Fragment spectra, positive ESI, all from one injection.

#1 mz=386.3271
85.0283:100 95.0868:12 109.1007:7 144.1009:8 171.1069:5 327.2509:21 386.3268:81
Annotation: Ion formula C22H44NO4+; adduct and structure open. Class: Fatty Acyls. A better scan would help confirm this. Retention time: 6.3 min.
Fragment ions: 386.3268 precursor | 109.1007 C8H13+ | 85.0283 C4H5O2+

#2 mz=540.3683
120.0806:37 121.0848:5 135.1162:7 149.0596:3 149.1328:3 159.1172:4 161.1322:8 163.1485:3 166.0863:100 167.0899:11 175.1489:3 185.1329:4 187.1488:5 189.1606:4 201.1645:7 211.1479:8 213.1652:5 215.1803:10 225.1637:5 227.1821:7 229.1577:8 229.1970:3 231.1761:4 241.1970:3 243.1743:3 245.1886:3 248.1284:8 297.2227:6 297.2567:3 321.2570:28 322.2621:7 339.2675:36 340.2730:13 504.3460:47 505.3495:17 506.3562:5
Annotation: [M+H]+ of C33H49NO5, probably Phe-DCA, CC(CCC(=O)NC(Cc1ccccc1)C(=O)O)C1CCC2C3CCC4CC(O)CCC4(C)C3CC(O)C12C. Retention time: 6.4 min.
Possible structures for C33H49NO5 [M+H]+ (probability): Phe-DCA, CC(CCC(=O)NC(Cc1ccccc1)C(=O)O)C1CCC2C3CCC4CC(O)CCC4(C)C3CC(O)C12C, p=73% | Phenylalanine conjugated chenodeoxycholic acid, CC(CCC(=O)NC(Cc1ccccc1)C(=O)O)C1CCC2C3C(O)CC4CC(O)CCC4(C)C3CCC12C, p=4% | none of these, p=23%
Fragment ions: 504.3460 C33H46NO3+ (2 H2O lost) | 339.2675 C24H35O+ | 321.2570 C24H33+ | 297.2227 C21H29O+ | 248.1284 C14H18NO3+ from *C(C)CCC(=O)NC(Cc1ccccc1)C(=O)O | 225.1637 C17H21+ | 215.1803 C16H23+ | 211.1479 C16H19+ | 201.1645 C15H21+ | 187.1488 C14H19+ | 166.0863 C9H12NO2+ from *NC(Cc1ccccc1)C(=O)O | 161.1322 C12H17+ | 135.1162 C10H15+ | 120.0806 C8H10N+ phenylalanine immonium

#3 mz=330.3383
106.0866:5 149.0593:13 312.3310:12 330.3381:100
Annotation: Tentative composition C20H44NO2+. A better scan would help confirm this. Retention time: 6.5 min.

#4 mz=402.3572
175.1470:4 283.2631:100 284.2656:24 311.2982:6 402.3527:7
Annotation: Tentative composition C23H48NO4+. Retention time: 6.8 min.
Fragment ions: 283.2631 C18H35O2+

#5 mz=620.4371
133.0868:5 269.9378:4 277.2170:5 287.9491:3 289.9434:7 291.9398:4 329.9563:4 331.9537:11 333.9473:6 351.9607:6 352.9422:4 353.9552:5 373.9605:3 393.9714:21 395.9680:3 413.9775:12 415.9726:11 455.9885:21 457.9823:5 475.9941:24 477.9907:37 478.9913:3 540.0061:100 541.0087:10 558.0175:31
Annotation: Tentative composition C32H62NO10+. The call may need more than this one scan. Much of the strong signal is not assigned to this ion. Retention time: 6.8 min.

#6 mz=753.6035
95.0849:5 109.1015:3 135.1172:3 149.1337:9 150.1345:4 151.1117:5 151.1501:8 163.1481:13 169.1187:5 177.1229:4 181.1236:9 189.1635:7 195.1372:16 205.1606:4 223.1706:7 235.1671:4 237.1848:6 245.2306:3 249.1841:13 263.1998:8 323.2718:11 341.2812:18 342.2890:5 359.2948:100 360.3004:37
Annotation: Ion formula C48H81O6+; adduct and structure open. A better scan would help confirm this. Retention time: 7.1 min.
Fragment ions: 359.2948 C24H39O2+ | 237.1848 C15H25O2+ | 223.1706 C14H23O2+ | 189.1635 C14H21+ | 181.1236 C11H17O2+ | 163.1481 C12H19+ | 151.1117 C10H15O+ | 95.0849 C7H11+

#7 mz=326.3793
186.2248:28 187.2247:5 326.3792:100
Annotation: Ion formula C22H48N+; adduct and structure open. A better scan would help confirm this. Retention time: 7.4 min.

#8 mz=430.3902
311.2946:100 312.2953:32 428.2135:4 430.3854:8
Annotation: Tentative composition C25H52NO4+. Retention time: 7.4 min.
Possible structures for C25H52NO4 [M]+ (probability): bis(2-hydroxyethyl)-methyl-(2-octadecanoyloxyethyl)azanium, CCCCCCCCCCCCCCCCCC(=O)OCC[N+](C)(CCO)CCO, p=39% | none of these, p=61%
Fragment ions: 430.3854 precursor | 311.2946 C20H39O2+

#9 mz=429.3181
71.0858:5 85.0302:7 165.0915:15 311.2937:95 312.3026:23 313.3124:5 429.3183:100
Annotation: By mass alone: 165.0915 C10H13O2+, 71.0858 C5H11+. No confident formula. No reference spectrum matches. Retention time: 7.5 min.

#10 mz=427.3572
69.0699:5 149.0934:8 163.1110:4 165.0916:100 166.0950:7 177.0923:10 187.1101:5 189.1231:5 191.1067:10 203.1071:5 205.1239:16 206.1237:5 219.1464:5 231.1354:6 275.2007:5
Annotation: Ion C29H47O2+, likely [M+H]+ of C29H46O2; structure open. Class: Prenol lipids. A better scan would help confirm this. Retention time: 8.3 min.
Possible structures for C29H46O2 [M+H]+ (probability): CC(C)=CCCC(C)=CCCC(C)CCCC1(C)CCc2c(C)c(O)c(C)c(C)c2O1, p=30% | CC(C)=CCCC(C)=CCCC(C)=CCCC(C)CCc1c(C)c(O)c(C)c(C)c1O, p=5% | none of these, p=65%
Fragment ions: 275.2007 C18H27O2+ | 203.1071 C13H15O2+ | 191.1067 C12H15O2+ | 177.0923 C11H13O2+ | 165.0916 C10H13O2+ | 163.1110 C11H15O+ | 69.0699 C5H9+

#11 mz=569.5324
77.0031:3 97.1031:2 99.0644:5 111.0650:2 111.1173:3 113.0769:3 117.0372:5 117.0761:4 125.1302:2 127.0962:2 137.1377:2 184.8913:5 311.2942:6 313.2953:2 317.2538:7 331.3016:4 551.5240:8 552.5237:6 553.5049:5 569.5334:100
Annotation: Tentative composition C39H69O2+. A better scan would help confirm this. Retention time: 8.5 min.

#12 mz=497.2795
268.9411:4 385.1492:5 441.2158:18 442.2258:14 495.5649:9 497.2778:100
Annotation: Tentative composition C32H37N2O3+. A better scan would help confirm this. Retention time: 8.5 min.

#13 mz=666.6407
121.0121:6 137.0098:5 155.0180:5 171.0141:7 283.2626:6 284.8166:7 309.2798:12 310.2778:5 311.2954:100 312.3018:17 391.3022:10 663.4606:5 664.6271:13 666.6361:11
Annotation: Tentative composition C42H84NO4+. Retention time: 9.1 min.
Possible structures for C42H84NO4 [M]+ (probability): dimethylbis[2-(octadecanoyloxy)ethyl]azanium, CCCCCCCCCCCCCCCCCC(=O)OCC[N+](C)(C)CCOC(=O)CCCCCCCCCCCCCCCCC, p=30% | none of these, p=70%
Fragment ions: 666.6361 precursor | 311.2954 C20H39O2+ | 309.2798 C20H37O2+ | 283.2626 C18H35O2+

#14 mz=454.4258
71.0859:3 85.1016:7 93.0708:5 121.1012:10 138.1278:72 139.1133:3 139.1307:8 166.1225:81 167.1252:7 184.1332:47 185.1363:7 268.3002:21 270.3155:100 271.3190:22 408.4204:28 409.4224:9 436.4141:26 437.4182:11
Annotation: Tentatively 10-(octadecylamino)-10-oxodecanoic acid, CCCCCCCCCCCCCCCCCCNC(=O)CCCCCCCCC(=O)O or a related isomer (C28H55NO3, [M+H]+). Class: Fatty Acyls. Retention time: 9.2 min.
Possible structures for C28H55NO3 [M+H]+ (probability): 10-(octadecylamino)-10-oxodecanoic acid, CCCCCCCCCCCCCCCCCCNC(=O)CCCCCCCCC(=O)O, p=69% | none of these, p=31%
Fragment ions: 436.4141 C28H54NO2+ (H2O lost) | 408.4204 C27H54NO+ (CH2O2 lost) | 270.3155 C18H40N+ | 268.3002 C18H38N+ | 184.1332 C10H18NO2+ | 166.1225 C10H16NO+ | 138.1278 C9H16N+ | 121.1012 C9H13+ | 93.0708 C7H9+ | 85.1016 C6H13+

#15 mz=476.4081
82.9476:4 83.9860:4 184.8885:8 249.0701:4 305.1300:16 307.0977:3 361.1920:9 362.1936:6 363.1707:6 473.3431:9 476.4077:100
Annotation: Ion formula C28H55NNaO3+; adduct and structure open. Another ion of the same compound would help confirm this. Retention time: 9.3 min.

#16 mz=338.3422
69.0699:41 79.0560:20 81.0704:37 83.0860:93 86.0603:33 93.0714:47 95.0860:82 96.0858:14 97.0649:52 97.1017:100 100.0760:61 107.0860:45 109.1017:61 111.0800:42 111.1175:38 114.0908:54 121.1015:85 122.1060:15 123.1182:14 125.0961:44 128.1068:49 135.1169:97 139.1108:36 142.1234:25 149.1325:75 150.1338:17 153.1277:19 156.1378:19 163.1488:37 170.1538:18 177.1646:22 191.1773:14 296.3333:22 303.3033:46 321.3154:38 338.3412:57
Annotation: Ion C22H44NO+, likely [M+H]+ of C22H43NO; structure open. Retention time: 9.3 min.
Fragment ions: 338.3412 precursor | 321.3154 C22H41O+ (NH3 lost) | 177.1646 C13H21+ | 170.1538 C10H20NO+ | 163.1488 C12H19+ | 156.1378 C9H18NO+ | 153.1277 C10H17O+ | 149.1325 C11H17+ | 142.1234 C8H16NO+ | 135.1169 C10H15+ | 128.1068 C7H14NO+ | 125.0961 C8H13O+ | 121.1015 C9H13+ | 114.0908 C6H12NO+ | 111.1175 C8H15+ | 111.0800 C7H11O+ | 109.1017 C8H13+ | 107.0860 C8H11+ | 100.0760 C5H10NO+ | 97.1017 C7H13+ | 97.0649 C6H9O+ | 95.0860 C7H11+ | 86.0603 C4H8NO+ | 83.0860 C6H11+ | 81.0704 C6H9+ | 69.0699 C5H9+

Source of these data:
Species: Acinonyx jubatus
MS platform: maXis
This injection: material: feces; time: day 6 of diet change; health: healthy
Title: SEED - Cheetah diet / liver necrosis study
